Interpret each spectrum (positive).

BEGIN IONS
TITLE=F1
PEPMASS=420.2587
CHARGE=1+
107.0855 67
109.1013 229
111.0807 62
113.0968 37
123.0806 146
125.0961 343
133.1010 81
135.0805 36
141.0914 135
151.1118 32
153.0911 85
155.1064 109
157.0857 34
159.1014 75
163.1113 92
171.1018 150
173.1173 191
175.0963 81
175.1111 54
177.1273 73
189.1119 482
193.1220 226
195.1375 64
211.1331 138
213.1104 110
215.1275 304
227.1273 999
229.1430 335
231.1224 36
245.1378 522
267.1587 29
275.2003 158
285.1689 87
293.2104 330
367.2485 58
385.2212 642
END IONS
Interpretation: Fragments with one fitting formula: 173.1173 C9H17O3+, 171.1018 C9H15O3+, 163.1113 C11H15O+, 159.1014 C8H15O3+, 155.1064 C9H15O2+, 153.0911 C9H13O2+, 141.0914 C8H13O2+, 133.1010 C10H13+, 125.0961 C8H13O+, 123.0806 C8H11O+, 111.0807 C7H11O+, 109.1013 C8H13+, 107.0855 C8H11+. Formula: undetermined. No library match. Elutes at 231 s.

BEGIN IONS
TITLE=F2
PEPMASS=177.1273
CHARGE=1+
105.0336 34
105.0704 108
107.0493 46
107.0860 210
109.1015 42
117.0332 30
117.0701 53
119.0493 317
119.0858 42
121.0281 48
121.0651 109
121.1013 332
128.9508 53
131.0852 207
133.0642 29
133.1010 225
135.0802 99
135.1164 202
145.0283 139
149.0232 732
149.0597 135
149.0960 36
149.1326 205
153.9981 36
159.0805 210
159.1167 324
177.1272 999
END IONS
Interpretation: Fragments with one fitting formula: 159.1167 C12H15+, 149.1326 C11H17+, 135.1164 C10H15+, 135.0802 C9H11O+, 133.1010 C10H13+, 131.0852 C10H11+, 121.0651 C8H9O+, 119.0858 C9H11+, 117.0701 C9H9+, 109.1015 C8H13+, 107.0860 C8H11+, 107.0493 C7H7O+, 105.0704 C8H9+. Formula: undetermined. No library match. Elutes at 231 s.

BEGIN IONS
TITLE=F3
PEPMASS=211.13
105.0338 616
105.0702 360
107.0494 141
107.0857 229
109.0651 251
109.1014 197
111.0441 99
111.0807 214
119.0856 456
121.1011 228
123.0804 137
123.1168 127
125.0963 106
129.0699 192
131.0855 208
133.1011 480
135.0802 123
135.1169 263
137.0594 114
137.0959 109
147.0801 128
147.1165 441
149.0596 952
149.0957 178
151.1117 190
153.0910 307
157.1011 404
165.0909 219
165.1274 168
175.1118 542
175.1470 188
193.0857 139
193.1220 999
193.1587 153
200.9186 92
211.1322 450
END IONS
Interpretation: Fragments with one fitting formula: 137.0959 C9H13O+, 135.0802 C9H11O+. Formula: undetermined. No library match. Elutes at 230 s.

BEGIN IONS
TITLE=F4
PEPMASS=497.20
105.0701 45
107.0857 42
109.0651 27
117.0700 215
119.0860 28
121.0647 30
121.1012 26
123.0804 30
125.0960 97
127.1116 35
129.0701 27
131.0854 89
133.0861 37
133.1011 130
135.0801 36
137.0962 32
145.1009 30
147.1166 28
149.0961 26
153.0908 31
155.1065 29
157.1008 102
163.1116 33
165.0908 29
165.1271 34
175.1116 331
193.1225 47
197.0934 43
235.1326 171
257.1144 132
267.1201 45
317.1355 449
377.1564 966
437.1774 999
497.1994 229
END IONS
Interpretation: Fragments with one fitting formula: 157.1008 C12H13+, 133.1011 C10H13+, 131.0854 C10H11+, 125.0960 C8H13O+, 117.0700 C9H9+. Formula: undetermined. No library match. Elutes at 230 s.

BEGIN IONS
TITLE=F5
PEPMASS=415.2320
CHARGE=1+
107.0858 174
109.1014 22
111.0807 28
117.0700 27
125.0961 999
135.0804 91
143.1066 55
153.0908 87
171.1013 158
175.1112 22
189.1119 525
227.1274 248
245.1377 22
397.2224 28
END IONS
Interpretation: Fragments with one fitting formula: 171.1013 C9H15O3+, 143.1066 C8H15O2+, 135.0804 C9H11O+, 125.0961 C8H13O+, 107.0858 C8H11+. Formula: undetermined. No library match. Elutes at 232 s.

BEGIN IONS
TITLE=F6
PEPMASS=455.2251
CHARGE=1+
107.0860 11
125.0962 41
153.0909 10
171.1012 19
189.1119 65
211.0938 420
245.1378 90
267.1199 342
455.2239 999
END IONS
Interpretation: Fragments with one fitting formula: 125.0962 C8H13O+. Formula: undetermined. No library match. Elutes at 232 s.

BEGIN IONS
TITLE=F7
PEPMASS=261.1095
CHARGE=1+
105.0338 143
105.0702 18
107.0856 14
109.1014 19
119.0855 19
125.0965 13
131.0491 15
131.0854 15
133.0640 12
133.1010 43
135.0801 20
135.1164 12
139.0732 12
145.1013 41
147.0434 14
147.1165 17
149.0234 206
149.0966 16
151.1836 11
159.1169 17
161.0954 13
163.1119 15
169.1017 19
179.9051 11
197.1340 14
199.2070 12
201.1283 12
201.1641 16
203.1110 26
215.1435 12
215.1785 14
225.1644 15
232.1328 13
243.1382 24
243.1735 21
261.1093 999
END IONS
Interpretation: Fragments with one fitting formula: 163.1119 C11H15O+, 159.1169 C12H15+, 149.0966 C10H13O+, 147.1165 C11H15+, 145.1013 C11H13+, 135.1164 C10H15+, 135.0801 C9H11O+, 133.1010 C10H13+, 131.0854 C10H11+, 125.0965 C8H13O+, 119.0855 C9H11+, 109.1014 C8H13+, 107.0856 C8H11+, 105.0702 C8H9+. Formula: undetermined. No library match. Elutes at 233 s.

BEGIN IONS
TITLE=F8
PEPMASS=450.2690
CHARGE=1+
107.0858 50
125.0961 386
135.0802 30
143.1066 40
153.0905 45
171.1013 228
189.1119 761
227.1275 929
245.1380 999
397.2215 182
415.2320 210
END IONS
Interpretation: Fragments with one fitting formula: 171.1013 C9H15O3+, 125.0961 C8H13O+, 107.0858 C8H11+. Formula: undetermined. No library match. Elutes at 232 s.

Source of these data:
Listed for the study as a whole: Homo sapiens, Felis catus
Acquired on: qExactive
Extract: 70% methanol swab extract
Method: C18 reversed phase, positive mode, QExactive, data-dependent MS/MS
Study: Fermentation Festival Samples GNPS
MassIVE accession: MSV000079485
